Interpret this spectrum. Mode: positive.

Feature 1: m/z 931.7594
71.087/20;
175.148/20 <C13H19+>;
269.221/7 <C15H29N2O2+>;
270.309/23;
273.251/18;
311.233/62 <C17H31N2O3+>;
489.360/9;
587.503/64 <C38H67O4+>;
597.482/13 <C34H65N2O6+>;
849.711/10;
914.769/13;
915.733/23 <C59H97NO6+•>;
931.755/100 <C59H99N2O6+ (precursor)>
Interpretation: Ion formula probably C59H99N2O6+. This ion alone may not settle the call. tR 461 s.

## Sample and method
Acquired on: 6560 Q-TOF LC/MS
Study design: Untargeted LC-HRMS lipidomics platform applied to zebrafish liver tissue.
Run details: run type: pooled QC
Study: Lipidomics of zebrafish liver tissues
